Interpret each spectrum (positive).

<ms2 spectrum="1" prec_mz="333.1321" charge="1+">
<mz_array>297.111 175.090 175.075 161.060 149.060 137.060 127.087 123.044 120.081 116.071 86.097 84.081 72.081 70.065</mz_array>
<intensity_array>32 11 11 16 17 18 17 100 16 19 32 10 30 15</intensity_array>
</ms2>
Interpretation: Precursor loses 2 H2O to 297.111. By mass alone: 127.087 C6H11N2O+, 120.081 C8H10N+, 116.071 C5H10NO2+, 86.097 C5H12N+, 84.081 C5H10N+, 72.081 C4H10N+, 70.065 C4H8N+. No formula scored well. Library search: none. Observed at 117 s.

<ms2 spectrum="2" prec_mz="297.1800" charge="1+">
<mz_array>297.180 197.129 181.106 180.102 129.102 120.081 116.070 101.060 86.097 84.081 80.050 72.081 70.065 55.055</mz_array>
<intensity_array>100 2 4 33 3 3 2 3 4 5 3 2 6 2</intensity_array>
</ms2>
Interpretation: Best ion formula, uncertain: C15H25N2O4+. This ion alone may not settle the call. Observed at 115 s.
Peaks: m/z 297.180 C15H25N2O4+ (precursor); m/z 197.129 C10H17N2O2+ (C5H8O2 lost); m/z 180.102 C10H14NO2+ (C5H11NO2 lost); m/z 129.102 C6H13N2O+ (C9H12O3 lost); m/z 120.081 C8H10N+ (C7H15NO4 lost); m/z 116.070 C5H10NO2+ (C10H15NO2 lost); m/z 101.060 C5H9O2+ (C10H16N2O2 lost); m/z 86.097 C5H12N+; m/z 84.081 C5H10N+; m/z 80.050 C5H6N+; m/z 72.081 C4H10N+; m/z 70.065 C4H8N+; m/z 55.055 C4H7+

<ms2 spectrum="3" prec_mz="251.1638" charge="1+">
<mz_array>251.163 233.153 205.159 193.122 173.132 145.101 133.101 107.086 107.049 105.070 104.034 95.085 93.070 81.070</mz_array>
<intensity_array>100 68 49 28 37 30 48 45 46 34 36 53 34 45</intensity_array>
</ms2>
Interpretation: Ion C15H23O3+, likely [M+H]+ of C15H22O3; structure open. Observed at 117 s.
Peaks: m/z 251.163 C15H23O3+ (precursor); m/z 233.153 C15H21O2+ (H2O lost); m/z 205.159 C14H21O+ (CH2O2 lost); m/z 193.122 C12H17O2+ (C3H6O lost); m/z 173.132 C13H17+ (C2H6O3 lost); m/z 145.101 C11H13+ (C4H10O3 lost); m/z 133.101 C10H13+ (C5H10O3 lost); m/z 107.086 C8H11+ (C7H12O3 lost); m/z 107.049 C7H7O+ (C8H16O2 lost); m/z 105.070 C8H9+ (C7H14O3 lost); m/z 95.085 C7H11+ (C8H12O3 lost); m/z 93.070 C7H9+ (C8H14O3 lost); m/z 81.070 C6H9+ (C9H14O3 lost)

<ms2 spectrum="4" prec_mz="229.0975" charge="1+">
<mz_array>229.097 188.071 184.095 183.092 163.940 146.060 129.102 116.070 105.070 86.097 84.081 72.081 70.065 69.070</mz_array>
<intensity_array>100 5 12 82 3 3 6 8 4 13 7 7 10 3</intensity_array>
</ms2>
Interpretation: Best ion formula, uncertain: C13H13N2O2+. Observed at 112 s.
Chance of each structure for C13H12N2O2 [M+H]+: CC1=NC(C(=O)O)Cc2c1[nH]c1ccccc21, p=0.32; something else, p=0.68
Peaks: m/z 229.097 C13H13N2O2+ (precursor); m/z 188.071 C11H10NO2+ (C2H3N lost); m/z 183.092 C12H11N2+ (CH2O2 lost); m/z 146.060 C9H8NO+ (C4H5NO lost); m/z 105.070 C8H9+ (C5H4N2O2 lost); m/z 70.065 C4H8N+ (C9H5NO2 lost); m/z 69.070 C5H9+ (C8H4N2O2 lost)

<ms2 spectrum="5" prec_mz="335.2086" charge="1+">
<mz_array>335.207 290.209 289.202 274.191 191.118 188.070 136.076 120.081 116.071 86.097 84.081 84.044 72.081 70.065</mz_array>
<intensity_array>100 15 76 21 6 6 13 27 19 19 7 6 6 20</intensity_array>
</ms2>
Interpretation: Best ion formula, uncertain: C17H27N4O3+. This scan alone may not settle the call. Observed at 112 s.
Peaks: m/z 335.207 C17H27N4O3+ (precursor); m/z 290.209 C16H26N4O+•; m/z 289.202 C16H25N4O+ (CH2O2 lost); m/z 274.191 C16H24N3O+ (CH3NO2 lost); m/z 191.118 C11H15N2O+ (C6H12N2O2 lost); m/z 136.076 C8H10NO+ (C9H17N3O2 lost); m/z 120.081 C8H10N+; m/z 116.071 C5H10NO2+; m/z 86.097 C5H12N+; m/z 84.081 C5H10N+; m/z 84.044 C4H6NO+; m/z 72.081 C4H10N+; m/z 70.065 C4H8N+

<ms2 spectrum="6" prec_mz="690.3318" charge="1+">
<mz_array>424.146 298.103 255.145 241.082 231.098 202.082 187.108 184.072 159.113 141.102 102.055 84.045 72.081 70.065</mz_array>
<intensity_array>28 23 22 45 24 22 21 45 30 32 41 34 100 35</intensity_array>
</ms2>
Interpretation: By mass alone: 159.113 C7H15N2O2+, 141.102 C7H13N2O+, 102.055 C4H8NO2+, 84.045 C4H6NO+, 72.081 C4H10N+, 70.065 C4H8N+. No formula scored well. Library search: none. Observed at 118 s.

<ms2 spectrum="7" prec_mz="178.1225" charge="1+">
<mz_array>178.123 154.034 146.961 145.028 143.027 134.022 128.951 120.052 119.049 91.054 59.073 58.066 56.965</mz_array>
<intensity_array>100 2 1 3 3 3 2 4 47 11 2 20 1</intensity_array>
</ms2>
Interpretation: Ion formula C11H16NO+; adduct and structure open. This scan alone may not settle the call. Observed at 119 s.
Chance of each structure for C11H16NO [M]+: (3-formylphenyl)methyl-trimethylazanium, C[N+](C)(C)Cc1cccc(C=O)c1, p=0.07; (2-formylphenyl)methyl-trimethylazanium, C[N+](C)(C)Cc1ccccc1C=O, p=0.04; something else, p=0.89
Peaks: m/z 178.123 C11H16NO+ (precursor); m/z 119.049 C8H7O+ (C3H9N lost); m/z 91.054 C7H7+ (C4H9NO lost); m/z 58.066 C3H8N+ (C8H8O lost)

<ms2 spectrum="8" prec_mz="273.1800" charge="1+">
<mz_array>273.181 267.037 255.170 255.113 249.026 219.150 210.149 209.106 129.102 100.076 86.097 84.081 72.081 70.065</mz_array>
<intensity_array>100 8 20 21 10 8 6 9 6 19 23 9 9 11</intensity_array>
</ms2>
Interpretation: Best ion formula, uncertain: C13H25N2O4+. Observed at 118 s.
Peaks: m/z 273.181 C13H25N2O4+ (precursor); m/z 255.170 C13H23N2O3+ (H2O lost); m/z 219.150 C13H19N2O+ (3 H2O lost); m/z 210.149 C12H20NO2+ (CH5NO2 lost); m/z 129.102 C6H13N2O+ (C7H12O3 lost); m/z 100.076 C5H10NO+ (C8H15NO3 lost); m/z 86.097 C5H12N+ (C8H13NO4 lost); m/z 84.081 C5H10N+ (C8H15NO4 lost); m/z 72.081 C4H10N+; m/z 70.065 C4H8N+

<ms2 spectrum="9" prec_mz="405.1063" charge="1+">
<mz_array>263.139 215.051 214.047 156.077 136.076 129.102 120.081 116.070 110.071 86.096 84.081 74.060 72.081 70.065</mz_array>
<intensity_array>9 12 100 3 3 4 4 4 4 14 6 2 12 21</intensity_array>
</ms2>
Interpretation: Best ion formula, uncertain: C20H18N2NaO6+. Observed at 120 s.
Peaks: m/z 214.047 C10H9NNaO3+ (C10H9NO3 lost); m/z 120.081 C8H10N+; m/z 84.081 C5H10N+; m/z 72.081 C4H10N+; m/z 70.065 C4H8N+

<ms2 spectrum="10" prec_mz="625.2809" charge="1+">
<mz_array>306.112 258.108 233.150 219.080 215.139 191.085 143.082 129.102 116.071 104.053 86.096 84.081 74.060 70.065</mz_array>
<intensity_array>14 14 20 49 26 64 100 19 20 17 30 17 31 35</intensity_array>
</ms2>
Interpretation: By mass alone: 143.082 C6H11N2O2+, 129.102 C6H13N2O+, 116.071 C5H10NO2+, 86.096 C5H12N+, 84.081 C5H10N+, 74.060 C3H8NO+, 70.065 C4H8N+. No formula scored well. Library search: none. Observed at 117 s.

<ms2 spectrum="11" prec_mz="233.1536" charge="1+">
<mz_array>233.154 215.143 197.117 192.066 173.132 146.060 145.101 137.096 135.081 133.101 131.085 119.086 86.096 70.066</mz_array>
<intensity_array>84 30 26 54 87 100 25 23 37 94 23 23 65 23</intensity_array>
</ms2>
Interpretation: Precursor loses H2O to 215.143, C2H4O2 to 173.132. By mass alone: 173.132 C13H17+, 145.101 C11H13+, 135.081 C9H11O+, 133.101 C10H13+, 131.085 C10H11+, 119.086 C9H11+, 86.096 C5H12N+, 70.066 C4H8N+. No formula scored well. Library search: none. Observed at 118 s.

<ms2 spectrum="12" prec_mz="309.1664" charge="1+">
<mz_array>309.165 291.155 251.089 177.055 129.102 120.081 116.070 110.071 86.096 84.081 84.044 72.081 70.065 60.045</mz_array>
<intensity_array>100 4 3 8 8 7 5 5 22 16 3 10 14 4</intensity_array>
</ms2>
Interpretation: Formula candidates: C13H21N6O3+ (score 0.77, explains 96%); C12H25N2O7+ (score 0.12, explains 89%); C13H29N2O2S2+ (score 0.11, explains 83%). Assuming C13H21N6O3+: assigned ions: 251.089 C9H11N6O3+, 129.102 C6H13N2O+, 120.081 C8H10N+, 116.070 C5H10NO2+, 110.071 C5H8N3+, 86.096 C5H12N+, 84.081 C5H10N+, 84.044 C4H6NO+, 72.081 C4H10N+, 70.065 C4H8N+, 60.045 C2H6NO+. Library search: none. Observed at 117 s.

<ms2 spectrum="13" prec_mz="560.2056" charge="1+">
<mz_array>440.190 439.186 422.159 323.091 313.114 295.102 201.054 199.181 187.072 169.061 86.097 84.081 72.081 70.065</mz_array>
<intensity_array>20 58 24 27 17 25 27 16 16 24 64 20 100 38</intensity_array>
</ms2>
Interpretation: By mass alone: 169.061 C7H9N2O3+, 86.097 C5H12N+, 84.081 C5H10N+, 72.081 C4H10N+, 70.065 C4H8N+. No formula scored well. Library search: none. Observed at 113 s.

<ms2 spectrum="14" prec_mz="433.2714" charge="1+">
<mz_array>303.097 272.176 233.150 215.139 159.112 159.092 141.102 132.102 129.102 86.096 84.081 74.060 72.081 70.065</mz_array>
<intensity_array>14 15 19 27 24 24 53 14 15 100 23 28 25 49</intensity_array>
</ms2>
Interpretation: By mass alone: 159.092 C10H11N2+, 86.096 C5H12N+, 84.081 C5H10N+, 74.060 C3H8NO+, 72.081 C4H10N+, 70.065 C4H8N+. No formula scored well. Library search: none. Observed at 118 s.

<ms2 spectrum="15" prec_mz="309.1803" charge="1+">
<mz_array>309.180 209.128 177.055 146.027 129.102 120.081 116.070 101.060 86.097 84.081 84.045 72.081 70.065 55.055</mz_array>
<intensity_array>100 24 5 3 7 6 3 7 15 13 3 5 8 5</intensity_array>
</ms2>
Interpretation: Ion C16H25N2O4+, likely [M+H]+ of C16H24N2O4; structure open. This scan alone may not settle the call. Observed at 114 s.
Peaks: m/z 309.180 C16H25N2O4+ (precursor); m/z 209.128 C11H17N2O2+ (C5H8O2 lost); m/z 177.055 C10H9O3+ (C6H16N2O lost); m/z 129.102 C6H13N2O+ (C10H12O3 lost); m/z 120.081 C8H10N+ (C8H15NO4 lost); m/z 116.070 C5H10NO2+ (C11H15NO2 lost); m/z 101.060 C5H9O2+; m/z 86.097 C5H12N+; m/z 84.081 C5H10N+; m/z 84.045 C4H6NO+; m/z 72.081 C4H10N+; m/z 70.065 C4H8N+; m/z 55.055 C4H7+

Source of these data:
Sample origin: Mus musculus
MS platform: Q Exactive
Preparation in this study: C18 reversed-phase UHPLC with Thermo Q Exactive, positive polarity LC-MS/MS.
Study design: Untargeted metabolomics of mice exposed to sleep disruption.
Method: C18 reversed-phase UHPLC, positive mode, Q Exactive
Treatment: sleep disruption (group not specified)
Strain: C57BL/6N
Dataset: ONR MouseStudy
Keywords: Sleep disruption
